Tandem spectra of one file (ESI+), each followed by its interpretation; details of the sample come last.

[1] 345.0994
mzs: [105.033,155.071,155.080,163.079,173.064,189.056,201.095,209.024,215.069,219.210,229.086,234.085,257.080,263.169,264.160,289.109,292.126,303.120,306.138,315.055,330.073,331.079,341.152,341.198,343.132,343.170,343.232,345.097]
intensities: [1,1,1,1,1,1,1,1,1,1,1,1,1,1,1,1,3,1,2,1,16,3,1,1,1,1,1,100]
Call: C18H17O7+; most likely C18H16O7 as [M+H]+. No structure assigned. Likely class: Flavonoids. A better scan would help confirm this. Estimated probability 0.76. It comes off at 9.1 min.
Possible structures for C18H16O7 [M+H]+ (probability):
- 0.09 Cirsilineol, COc1cc(-c2cc(=O)c3c(O)c(OC)c(OC)cc3o2)ccc1O
- 0.06 Eupatorin, COc1ccc(-c2cc(=O)c3c(O)c(OC)c(OC)cc3o2)cc1O
- 0.04 Ayanin, COc1cc(O)c2c(=O)c(OC)c(-c3ccc(OC)c(O)c3)oc2c1
- 0.03 COc1cc(O)c2c(=O)c(OC)c(-c3ccc(O)cc3OC)oc2c1
- 0.03 Pachypodol, COc1cc(O)c2c(=O)c(OC)c(-c3ccc(O)c(OC)c3)oc2c1
- 0.75 something else
Fragment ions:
- m/z 105.033 C7H5O+
- m/z 189.056 C11H9O3+
- m/z 229.086 C14H13O3+
- m/z 289.109 C16H17O5+
- m/z 330.073 C17H14O7+•
- m/z 345.097 C18H17O7+ (precursor)

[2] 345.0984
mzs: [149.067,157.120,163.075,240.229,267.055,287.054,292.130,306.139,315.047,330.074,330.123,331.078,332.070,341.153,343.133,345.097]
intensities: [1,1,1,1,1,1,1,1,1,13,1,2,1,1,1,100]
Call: [M+H]+ of C18H16O7; a weak lead is Pachypodol, COc1cc(O)c2c(=O)c(OC)c(-c3ccc(O)c(OC)c3)oc2c1 or something close to it. Likely class: Flavonoids. A better scan would help confirm this. Estimated probability 0.52. It comes off at 9.0 min.
Possible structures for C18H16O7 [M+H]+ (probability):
- 0.11 Cirsilineol, COc1cc(-c2cc(=O)c3c(O)c(OC)c(OC)cc3o2)ccc1O
- 0.06 Eupatorin, COc1ccc(-c2cc(=O)c3c(O)c(OC)c(OC)cc3o2)cc1O
- 0.06 Pachypodol, COc1cc(O)c2c(=O)c(OC)c(-c3ccc(O)c(OC)c3)oc2c1
- 0.05 Ayanin, COc1cc(O)c2c(=O)c(OC)c(-c3ccc(OC)c(O)c3)oc2c1
- 0.03 santin, COc1ccc(-c2oc3cc(O)c(OC)c(O)c3c(=O)c2OC)cc1
- 0.69 something else
Fragment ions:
- m/z 163.075 C10H11O2+
- m/z 287.054 C15H11O6+
- m/z 330.074 C17H14O7+•
- m/z 345.097 C18H17O7+ (precursor)

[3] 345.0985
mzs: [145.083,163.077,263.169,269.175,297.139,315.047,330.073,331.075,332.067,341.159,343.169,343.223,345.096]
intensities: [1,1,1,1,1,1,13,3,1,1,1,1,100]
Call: C18H17O7+; most likely C18H16O7 as [M+H]+. No structure assigned. Likely class: Flavonoids. A better scan would help confirm this. Estimated probability 0.73. It comes off at 9.0 min.
Possible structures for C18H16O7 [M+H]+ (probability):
- 0.06 Ayanin, COc1cc(O)c2c(=O)c(OC)c(-c3ccc(OC)c(O)c3)oc2c1
- 0.04 Eupatorin, COc1ccc(-c2cc(=O)c3c(O)c(OC)c(OC)cc3o2)cc1O
- 0.04 Cirsilineol, COc1cc(-c2cc(=O)c3c(O)c(OC)c(OC)cc3o2)ccc1O
- 0.86 something else
Fragment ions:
- m/z 330.073 C17H14O7+•
- m/z 345.096 C18H17O7+ (precursor)

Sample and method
Acquired on: Maxis II HD Bruker q-TOF
Material: NIH natural products library plate 15
Method: filtering window 8 Da
Data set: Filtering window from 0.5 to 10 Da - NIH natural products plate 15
Keywords: Spectral libraries, Filtering windows, NIH
Repository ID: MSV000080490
